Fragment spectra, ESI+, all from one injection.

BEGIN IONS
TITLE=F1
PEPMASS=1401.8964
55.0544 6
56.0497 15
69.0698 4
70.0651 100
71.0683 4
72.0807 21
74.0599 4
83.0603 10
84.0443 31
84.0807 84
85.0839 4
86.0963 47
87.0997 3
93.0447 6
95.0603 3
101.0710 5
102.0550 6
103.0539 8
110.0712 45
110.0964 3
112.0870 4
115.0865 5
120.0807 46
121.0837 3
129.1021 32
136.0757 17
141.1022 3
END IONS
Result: Small ions: 136.0757 C8H10NO+, 129.1021 C6H13N2O+, 120.0807 C8H10N+, 110.0712 C5H8N3+, 103.0539 C8H7+, 102.0550 C4H8NO2+, 101.0710 C4H9N2O+, 93.0447 C5H5N2+, 86.0963 C5H12N+, 84.0807 C5H10N+, 84.0443 C4H6NO+, 83.0603 C4H7N2+, 72.0807 C4H10N+, 70.0651 C4H8N+, 56.0497 C3H6N+, 55.0544 C4H7+. Commonly read as 136.0757 (tyrosine immonium), 120.0807 (phenylalanine immonium), 110.0712 (histidine immonium), though other structures fit. RT 4.8 min.

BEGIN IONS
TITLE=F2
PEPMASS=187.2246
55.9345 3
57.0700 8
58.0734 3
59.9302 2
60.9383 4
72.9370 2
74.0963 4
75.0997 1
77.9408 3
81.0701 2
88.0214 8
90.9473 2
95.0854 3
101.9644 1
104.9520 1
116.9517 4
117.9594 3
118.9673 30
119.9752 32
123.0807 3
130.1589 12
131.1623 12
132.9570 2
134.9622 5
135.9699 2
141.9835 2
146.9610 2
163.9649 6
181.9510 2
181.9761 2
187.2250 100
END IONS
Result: Tentative composition C12H28N+. The selected precursor is its M+1 isotope peak. RT 4.8 min.

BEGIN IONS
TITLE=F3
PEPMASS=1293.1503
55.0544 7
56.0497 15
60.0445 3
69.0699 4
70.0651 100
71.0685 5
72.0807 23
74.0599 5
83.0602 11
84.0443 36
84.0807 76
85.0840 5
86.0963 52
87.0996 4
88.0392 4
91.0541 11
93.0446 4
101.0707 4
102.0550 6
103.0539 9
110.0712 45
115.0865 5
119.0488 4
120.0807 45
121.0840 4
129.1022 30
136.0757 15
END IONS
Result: Small ions: 136.0757 C8H10NO+, 129.1022 C6H13N2O+, 120.0807 C8H10N+, 110.0712 C5H8N3+, 103.0539 C8H7+, 102.0550 C4H8NO2+, 91.0541 C7H7+, 86.0963 C5H12N+, 84.0807 C5H10N+, 84.0443 C4H6NO+, 83.0602 C4H7N2+, 74.0599 C3H8NO+, 72.0807 C4H10N+, 70.0651 C4H8N+, 56.0497 C3H6N+, 55.0544 C4H7+. Commonly read as 136.0757 (tyrosine immonium), 120.0807 (phenylalanine immonium), 110.0712 (histidine immonium), though other structures fit. RT 4.8 min.

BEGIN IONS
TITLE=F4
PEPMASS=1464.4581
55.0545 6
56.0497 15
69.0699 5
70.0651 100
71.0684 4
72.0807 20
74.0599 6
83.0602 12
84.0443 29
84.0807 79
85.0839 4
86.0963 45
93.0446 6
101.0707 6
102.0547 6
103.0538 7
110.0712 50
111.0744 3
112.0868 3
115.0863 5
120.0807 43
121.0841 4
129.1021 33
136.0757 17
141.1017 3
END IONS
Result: Small ions: 136.0757 C8H10NO+, 129.1021 C6H13N2O+, 120.0807 C8H10N+, 110.0712 C5H8N3+, 103.0538 C8H7+, 102.0547 C4H8NO2+, 101.0707 C4H9N2O+, 93.0446 C5H5N2+, 86.0963 C5H12N+, 84.0807 C5H10N+, 84.0443 C4H6NO+, 83.0602 C4H7N2+, 74.0599 C3H8NO+, 72.0807 C4H10N+, 70.0651 C4H8N+, 56.0497 C3H6N+, 55.0545 C4H7+. Commonly read as 136.0757 (tyrosine immonium), 120.0807 (phenylalanine immonium), 110.0712 (histidine immonium), though other structures fit. RT 4.8 min.

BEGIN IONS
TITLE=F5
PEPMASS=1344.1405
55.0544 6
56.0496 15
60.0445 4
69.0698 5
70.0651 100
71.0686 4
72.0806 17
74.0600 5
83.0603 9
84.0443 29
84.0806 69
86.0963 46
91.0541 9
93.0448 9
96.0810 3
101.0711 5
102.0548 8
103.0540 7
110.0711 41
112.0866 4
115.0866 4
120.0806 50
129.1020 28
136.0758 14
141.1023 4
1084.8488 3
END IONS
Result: Small ions: 136.0758 C8H10NO+, 129.1020 C6H13N2O+, 120.0806 C8H10N+, 110.0711 C5H8N3+, 103.0540 C8H7+, 102.0548 C4H8NO2+, 93.0448 C5H5N2+, 91.0541 C7H7+, 86.0963 C5H12N+, 84.0806 C5H10N+, 84.0443 C4H6NO+, 83.0603 C4H7N2+, 72.0806 C4H10N+, 70.0651 C4H8N+, 56.0496 C3H6N+, 55.0544 C4H7+. Commonly read as 120.0806 (phenylalanine immonium), 110.0711 (histidine immonium), 86.0963 (leucine or isoleucine immonium), though other structures fit. RT 4.9 min.

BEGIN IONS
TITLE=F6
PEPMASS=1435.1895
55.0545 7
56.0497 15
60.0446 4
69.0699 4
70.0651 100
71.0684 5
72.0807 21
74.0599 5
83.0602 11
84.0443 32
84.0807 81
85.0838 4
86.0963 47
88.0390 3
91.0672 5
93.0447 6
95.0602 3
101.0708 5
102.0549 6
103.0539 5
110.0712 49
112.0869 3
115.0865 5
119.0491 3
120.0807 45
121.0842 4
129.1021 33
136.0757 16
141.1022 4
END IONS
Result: Small ions: 136.0757 C8H10NO+, 129.1021 C6H13N2O+, 120.0807 C8H10N+, 110.0712 C5H8N3+, 103.0539 C8H7+, 102.0549 C4H8NO2+, 101.0708 C4H9N2O+, 93.0447 C5H5N2+, 86.0963 C5H12N+, 84.0807 C5H10N+, 84.0443 C4H6NO+, 83.0602 C4H7N2+, 72.0807 C4H10N+, 70.0651 C4H8N+, 56.0497 C3H6N+, 55.0545 C4H7+. Commonly read as 136.0757 (tyrosine immonium), 120.0807 (phenylalanine immonium), 110.0712 (histidine immonium), though other structures fit. RT 4.9 min.

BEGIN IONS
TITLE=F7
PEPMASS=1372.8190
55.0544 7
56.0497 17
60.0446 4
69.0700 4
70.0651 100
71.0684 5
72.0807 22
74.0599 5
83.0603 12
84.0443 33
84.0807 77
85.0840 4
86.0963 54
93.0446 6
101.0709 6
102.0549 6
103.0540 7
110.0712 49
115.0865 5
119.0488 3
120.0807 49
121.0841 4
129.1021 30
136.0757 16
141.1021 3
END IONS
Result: Small ions: 136.0757 C8H10NO+, 129.1021 C6H13N2O+, 120.0807 C8H10N+, 115.0865 C5H11N2O+, 110.0712 C5H8N3+, 103.0540 C8H7+, 102.0549 C4H8NO2+, 101.0709 C4H9N2O+, 93.0446 C5H5N2+, 86.0963 C5H12N+, 84.0807 C5H10N+, 84.0443 C4H6NO+, 83.0603 C4H7N2+, 74.0599 C3H8NO+, 72.0807 C4H10N+, 70.0651 C4H8N+, 56.0497 C3H6N+, 55.0544 C4H7+. Commonly read as 136.0757 (tyrosine immonium), 120.0807 (phenylalanine immonium), 110.0712 (histidine immonium), though other structures fit. RT 4.9 min.

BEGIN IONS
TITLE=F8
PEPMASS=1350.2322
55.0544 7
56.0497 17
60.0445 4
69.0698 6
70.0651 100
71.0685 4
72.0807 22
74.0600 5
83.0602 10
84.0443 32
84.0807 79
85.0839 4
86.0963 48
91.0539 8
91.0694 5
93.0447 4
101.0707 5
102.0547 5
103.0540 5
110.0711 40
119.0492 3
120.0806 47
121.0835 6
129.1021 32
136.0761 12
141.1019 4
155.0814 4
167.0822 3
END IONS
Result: Small ions: 136.0761 C8H10NO+, 129.1021 C6H13N2O+, 120.0806 C8H10N+, 110.0711 C5H8N3+, 103.0540 C8H7+, 102.0547 C4H8NO2+, 101.0707 C4H9N2O+, 91.0539 C7H7+, 86.0963 C5H12N+, 84.0807 C5H10N+, 84.0443 C4H6NO+, 83.0602 C4H7N2+, 74.0600 C3H8NO+, 72.0807 C4H10N+, 70.0651 C4H8N+, 69.0698 C5H9+, 56.0497 C3H6N+, 55.0544 C4H7+. Commonly read as 120.0806 (phenylalanine immonium), 110.0711 (histidine immonium), 86.0963 (leucine or isoleucine immonium), though other structures fit. RT 4.9 min.

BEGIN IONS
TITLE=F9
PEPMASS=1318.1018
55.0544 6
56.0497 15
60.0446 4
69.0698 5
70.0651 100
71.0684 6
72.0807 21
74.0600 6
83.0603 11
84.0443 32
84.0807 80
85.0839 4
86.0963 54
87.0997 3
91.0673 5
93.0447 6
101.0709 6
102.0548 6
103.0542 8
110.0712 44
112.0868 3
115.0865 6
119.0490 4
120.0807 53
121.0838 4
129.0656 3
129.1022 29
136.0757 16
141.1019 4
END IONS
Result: Small ions: 136.0757 C8H10NO+, 129.1022 C6H13N2O+, 120.0807 C8H10N+, 115.0865 C5H11N2O+, 110.0712 C5H8N3+, 103.0542 C8H7+, 102.0548 C4H8NO2+, 101.0709 C4H9N2O+, 93.0447 C5H5N2+, 86.0963 C5H12N+, 84.0807 C5H10N+, 84.0443 C4H6NO+, 83.0603 C4H7N2+, 74.0600 C3H8NO+, 72.0807 C4H10N+, 70.0651 C4H8N+, 56.0497 C3H6N+, 55.0544 C4H7+. Commonly read as 136.0757 (tyrosine immonium), 120.0807 (phenylalanine immonium), 110.0712 (histidine immonium), though other structures fit. RT 4.9 min.

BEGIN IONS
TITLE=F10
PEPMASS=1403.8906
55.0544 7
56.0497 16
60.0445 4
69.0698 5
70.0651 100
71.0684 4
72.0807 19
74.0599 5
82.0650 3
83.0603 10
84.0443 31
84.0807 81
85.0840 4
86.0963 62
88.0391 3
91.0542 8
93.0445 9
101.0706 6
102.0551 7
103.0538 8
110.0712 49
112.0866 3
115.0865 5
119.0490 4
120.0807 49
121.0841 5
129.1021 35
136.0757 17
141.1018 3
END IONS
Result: Small ions: 136.0757 C8H10NO+, 129.1021 C6H13N2O+, 120.0807 C8H10N+, 115.0865 C5H11N2O+, 110.0712 C5H8N3+, 103.0538 C8H7+, 102.0551 C4H8NO2+, 101.0706 C4H9N2O+, 93.0445 C5H5N2+, 91.0542 C7H7+, 86.0963 C5H12N+, 84.0807 C5H10N+, 84.0443 C4H6NO+, 83.0603 C4H7N2+, 72.0807 C4H10N+, 70.0651 C4H8N+, 69.0698 C5H9+, 56.0497 C3H6N+, 55.0544 C4H7+. Commonly read as 136.0757 (tyrosine immonium), 120.0807 (phenylalanine immonium), 110.0712 (histidine immonium), though other structures fit. RT 4.9 min.

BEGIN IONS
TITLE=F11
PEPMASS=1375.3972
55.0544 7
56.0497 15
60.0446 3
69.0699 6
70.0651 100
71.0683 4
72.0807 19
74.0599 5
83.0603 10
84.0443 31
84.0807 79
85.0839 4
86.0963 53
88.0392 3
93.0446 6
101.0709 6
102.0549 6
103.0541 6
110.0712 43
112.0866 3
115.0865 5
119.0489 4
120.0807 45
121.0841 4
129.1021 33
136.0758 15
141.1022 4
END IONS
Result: Small ions: 136.0758 C8H10NO+, 129.1021 C6H13N2O+, 120.0807 C8H10N+, 115.0865 C5H11N2O+, 110.0712 C5H8N3+, 103.0541 C8H7+, 102.0549 C4H8NO2+, 101.0709 C4H9N2O+, 93.0446 C5H5N2+, 86.0963 C5H12N+, 84.0807 C5H10N+, 84.0443 C4H6NO+, 83.0603 C4H7N2+, 74.0599 C3H8NO+, 72.0807 C4H10N+, 70.0651 C4H8N+, 69.0699 C5H9+, 56.0497 C3H6N+, 55.0544 C4H7+. Commonly read as 136.0758 (tyrosine immonium), 120.0807 (phenylalanine immonium), 110.0712 (histidine immonium), though other structures fit. RT 4.9 min.

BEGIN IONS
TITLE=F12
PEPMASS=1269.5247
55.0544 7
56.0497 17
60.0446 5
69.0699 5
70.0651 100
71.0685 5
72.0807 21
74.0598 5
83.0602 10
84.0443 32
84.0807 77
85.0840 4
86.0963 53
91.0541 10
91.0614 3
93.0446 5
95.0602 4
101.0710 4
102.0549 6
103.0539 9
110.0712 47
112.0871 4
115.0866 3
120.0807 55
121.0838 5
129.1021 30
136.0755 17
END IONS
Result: Small ions: 136.0755 C8H10NO+, 129.1021 C6H13N2O+, 120.0807 C8H10N+, 110.0712 C5H8N3+, 103.0539 C8H7+, 102.0549 C4H8NO2+, 93.0446 C5H5N2+, 91.0541 C7H7+, 86.0963 C5H12N+, 84.0807 C5H10N+, 84.0443 C4H6NO+, 83.0602 C4H7N2+, 74.0598 C3H8NO+, 72.0807 C4H10N+, 70.0651 C4H8N+, 69.0699 C5H9+, 60.0446 C2H6NO+, 56.0497 C3H6N+, 55.0544 C4H7+. Commonly read as 136.0755 (tyrosine immonium), 120.0807 (phenylalanine immonium), 110.0712 (histidine immonium), though other structures fit. RT 4.9 min.

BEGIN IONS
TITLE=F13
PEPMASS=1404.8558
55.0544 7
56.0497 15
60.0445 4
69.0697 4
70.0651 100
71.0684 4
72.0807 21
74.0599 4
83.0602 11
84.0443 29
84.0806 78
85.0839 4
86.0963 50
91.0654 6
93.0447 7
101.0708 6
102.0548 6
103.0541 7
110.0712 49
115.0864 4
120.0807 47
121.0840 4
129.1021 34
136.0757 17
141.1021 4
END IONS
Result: Small ions: 136.0757 C8H10NO+, 129.1021 C6H13N2O+, 120.0807 C8H10N+, 110.0712 C5H8N3+, 103.0541 C8H7+, 102.0548 C4H8NO2+, 101.0708 C4H9N2O+, 93.0447 C5H5N2+, 86.0963 C5H12N+, 84.0806 C5H10N+, 84.0443 C4H6NO+, 83.0602 C4H7N2+, 72.0807 C4H10N+, 70.0651 C4H8N+, 56.0497 C3H6N+, 55.0544 C4H7+. Commonly read as 136.0757 (tyrosine immonium), 120.0807 (phenylalanine immonium), 110.0712 (histidine immonium), though other structures fit. RT 4.9 min.

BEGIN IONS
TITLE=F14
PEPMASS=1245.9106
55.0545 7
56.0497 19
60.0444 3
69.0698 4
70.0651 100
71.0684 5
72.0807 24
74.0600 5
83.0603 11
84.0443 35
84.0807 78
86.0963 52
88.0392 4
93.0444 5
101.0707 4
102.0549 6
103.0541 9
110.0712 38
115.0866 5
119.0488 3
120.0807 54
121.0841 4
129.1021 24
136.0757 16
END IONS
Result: Small ions: 136.0757 C8H10NO+, 129.1021 C6H13N2O+, 120.0807 C8H10N+, 110.0712 C5H8N3+, 103.0541 C8H7+, 102.0549 C4H8NO2+, 93.0444 C5H5N2+, 86.0963 C5H12N+, 84.0807 C5H10N+, 84.0443 C4H6NO+, 83.0603 C4H7N2+, 74.0600 C3H8NO+, 72.0807 C4H10N+, 70.0651 C4H8N+, 56.0497 C3H6N+, 55.0545 C4H7+. Commonly read as 136.0757 (tyrosine immonium), 120.0807 (phenylalanine immonium), 110.0712 (histidine immonium), though other structures fit. RT 4.9 min.

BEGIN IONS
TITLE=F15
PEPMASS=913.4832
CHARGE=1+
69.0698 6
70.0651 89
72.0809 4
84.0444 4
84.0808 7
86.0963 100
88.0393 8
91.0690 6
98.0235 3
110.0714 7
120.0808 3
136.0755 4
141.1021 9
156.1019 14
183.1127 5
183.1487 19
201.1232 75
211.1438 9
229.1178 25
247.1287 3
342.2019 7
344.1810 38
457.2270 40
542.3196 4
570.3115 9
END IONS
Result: Ion C41H69N8O15+, likely [M+H]+ of C41H68N8O15; structure open. RT 4.9 min.
Assigned peaks: 344.1810 C15H26N3O6+; 342.2019 C16H28N3O5+; 229.1178 C10H17N2O4+; 211.1438 C11H19N2O2+; 201.1232 C9H17N2O3+; 183.1487 C10H19N2O+; 183.1127 C9H15N2O2+; 156.1019 C8H14NO2+; 141.1021 C7H13N2O+; 110.0714 C5H8N3+; 88.0393 C3H6NO2+; 86.0963 C5H12N+; 84.0808 C5H10N+; 84.0444 C4H6NO+; 72.0809 C4H10N+; 70.0651 C4H8N+; 69.0698 C5H9+

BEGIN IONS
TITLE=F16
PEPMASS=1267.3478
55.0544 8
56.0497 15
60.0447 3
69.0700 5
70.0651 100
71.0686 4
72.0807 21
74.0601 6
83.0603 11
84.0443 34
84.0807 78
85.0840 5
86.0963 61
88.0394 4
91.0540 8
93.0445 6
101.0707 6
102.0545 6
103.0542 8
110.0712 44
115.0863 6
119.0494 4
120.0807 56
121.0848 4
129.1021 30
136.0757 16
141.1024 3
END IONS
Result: Small ions: 136.0757 C8H10NO+, 129.1021 C6H13N2O+, 120.0807 C8H10N+, 115.0863 C5H11N2O+, 110.0712 C5H8N3+, 103.0542 C8H7+, 102.0545 C4H8NO2+, 101.0707 C4H9N2O+, 93.0445 C5H5N2+, 91.0540 C7H7+, 86.0963 C5H12N+, 84.0807 C5H10N+, 84.0443 C4H6NO+, 83.0603 C4H7N2+, 74.0601 C3H8NO+, 72.0807 C4H10N+, 70.0651 C4H8N+, 69.0700 C5H9+, 56.0497 C3H6N+, 55.0544 C4H7+. Commonly read as 136.0757 (tyrosine immonium), 120.0807 (phenylalanine immonium), 110.0712 (histidine immonium), though other structures fit. RT 4.9 min.

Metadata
Species: Mus musculus
Acquired on: Q Exactive
Material: feces
Extract: 70% methanol
Genotype: wild type
Dataset: BAAT knockout mouse metabolome
